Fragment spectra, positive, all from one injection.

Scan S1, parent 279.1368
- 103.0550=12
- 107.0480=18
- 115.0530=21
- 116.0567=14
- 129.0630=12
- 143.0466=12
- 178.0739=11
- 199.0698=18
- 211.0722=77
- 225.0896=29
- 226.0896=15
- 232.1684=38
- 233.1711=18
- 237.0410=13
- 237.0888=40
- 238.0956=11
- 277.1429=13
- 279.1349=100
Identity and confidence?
Ion formula C19H19O2+; adduct and structure open. This scan alone may not settle the call. Eluted at 202 s.

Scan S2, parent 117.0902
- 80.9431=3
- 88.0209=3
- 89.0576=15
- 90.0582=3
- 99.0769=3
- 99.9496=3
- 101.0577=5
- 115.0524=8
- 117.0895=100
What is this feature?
Ion formula C6H13O2+; adduct and structure open. This scan alone may not settle the call. Eluted at 203 s.

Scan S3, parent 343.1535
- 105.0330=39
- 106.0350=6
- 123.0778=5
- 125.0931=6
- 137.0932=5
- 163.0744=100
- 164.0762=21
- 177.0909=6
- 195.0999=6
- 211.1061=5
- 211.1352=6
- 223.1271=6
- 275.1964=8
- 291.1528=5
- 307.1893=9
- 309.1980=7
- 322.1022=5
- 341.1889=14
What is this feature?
Likely Di(propylene glycol) dibenzoate, CC(COCC(C)OC(=O)c1ccccc1)OC(=O)c1ccccc1 or a close isomer (C20H22O5, [M+H]+). Estimated probability 0.75. Eluted at 204 s.
Possible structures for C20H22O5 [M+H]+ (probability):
- Di(propylene glycol) dibenzoate, CC(COCC(C)OC(=O)c1ccccc1)OC(=O)c1ccccc1 (0.43)
- 2-(2-benzoyloxypropoxy)propyl benzoate, CC(COC(=O)c1ccccc1)OCC(C)OC(=O)c1ccccc1 (0.08)
- 3-(3-benzoyloxypropoxy)propyl benzoate, O=C(OCCCOCCCOC(=O)c1ccccc1)c1ccccc1 (0.07)
- not listed (0.42)
Peak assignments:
- m/z 195.0999 C11H15O3+
- m/z 177.0909 C11H13O2+
- m/z 163.0744 C10H11O2+
- m/z 105.0330 C7H5O+

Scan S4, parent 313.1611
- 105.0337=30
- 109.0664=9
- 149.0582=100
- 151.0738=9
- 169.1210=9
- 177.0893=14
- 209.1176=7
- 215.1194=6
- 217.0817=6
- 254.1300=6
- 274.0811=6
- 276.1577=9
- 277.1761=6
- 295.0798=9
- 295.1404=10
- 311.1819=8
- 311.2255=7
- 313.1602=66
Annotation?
Likely formula C14H26O6 ([M+Na]+, ion C14H26NaO6+). Likely class: Fatty Acyls. Another ion of the same compound would help confirm this. Estimated probability 0.87. Eluted at 204 s.
Peak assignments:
- m/z 313.1602 precursor
- m/z 209.1176 C12H17O3+
- m/z 169.1210 C10H17O2+
- m/z 105.0337 C7H5O+

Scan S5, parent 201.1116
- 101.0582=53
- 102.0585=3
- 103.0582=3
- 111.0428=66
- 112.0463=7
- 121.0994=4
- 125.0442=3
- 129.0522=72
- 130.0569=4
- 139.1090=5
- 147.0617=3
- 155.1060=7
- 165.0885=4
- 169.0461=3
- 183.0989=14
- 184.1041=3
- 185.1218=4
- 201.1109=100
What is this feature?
Ion formula C10H17O4+; adduct and structure open. This scan alone may not settle the call. Estimated probability 0.98. Eluted at 206 s.
Peak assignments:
- m/z 201.1109 precursor
- m/z 183.0989 C10H15O3+
- m/z 165.0885 C10H13O2+
- m/z 155.1060 C9H15O2+
- m/z 129.0522 C6H9O3+
- m/z 121.0994 C9H13+
- m/z 111.0428 C6H7O2+
- m/z 101.0582 C5H9O2+

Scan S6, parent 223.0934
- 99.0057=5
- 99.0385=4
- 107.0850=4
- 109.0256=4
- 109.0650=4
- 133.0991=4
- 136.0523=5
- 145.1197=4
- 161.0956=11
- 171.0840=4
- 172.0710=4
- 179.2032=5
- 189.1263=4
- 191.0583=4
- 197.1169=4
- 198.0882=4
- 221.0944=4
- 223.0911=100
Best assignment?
Ion formula C10H16NaO4+; adduct and structure open. Another ion of the same compound would help confirm this. Eluted at 207 s.

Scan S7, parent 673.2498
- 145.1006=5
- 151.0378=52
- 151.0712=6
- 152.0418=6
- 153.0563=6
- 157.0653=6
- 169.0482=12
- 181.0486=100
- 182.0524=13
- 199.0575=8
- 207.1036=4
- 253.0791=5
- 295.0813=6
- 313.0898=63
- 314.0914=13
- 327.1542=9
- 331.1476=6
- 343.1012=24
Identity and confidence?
Likely formula C34H40O14 ([M+H]+, ion C34H41O14+). Likely class: Tannins. Estimated probability 0.90. Eluted at 207 s.
Peak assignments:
- m/z 343.1012 C15H19O9+
- m/z 331.1476 C26H19+
- m/z 327.1542 C20H23O4+
- m/z 313.0898 C14H17O8+
- m/z 295.0813 C14H15O7+
- m/z 199.0575 C9H11O5+
- m/z 181.0486 C9H9O4+
- m/z 169.0482 C8H9O4+
- m/z 157.0653 C11H9O+
- m/z 151.0378 C8H7O3+
- m/z 145.1006 C11H13+

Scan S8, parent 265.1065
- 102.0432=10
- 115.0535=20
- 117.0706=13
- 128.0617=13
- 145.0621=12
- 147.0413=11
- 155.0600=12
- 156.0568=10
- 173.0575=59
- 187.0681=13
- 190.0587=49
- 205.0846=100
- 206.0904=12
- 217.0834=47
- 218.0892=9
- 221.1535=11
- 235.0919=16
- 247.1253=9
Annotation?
Ion formula probably C14H17O5+. This scan alone may not settle the call. Estimated probability 0.75. Eluted at 215 s.
Peak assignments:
- m/z 217.0834 C13H13O3+
- m/z 205.0846 C12H13O3+
- m/z 173.0575 C11H9O2+
- m/z 145.0621 C10H9O+
- m/z 117.0706 C9H9+
- m/z 115.0535 C9H7+

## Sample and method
Organism or sample type: Homo sapiens
Instrument: maXis
This injection: material: skin swab
Project: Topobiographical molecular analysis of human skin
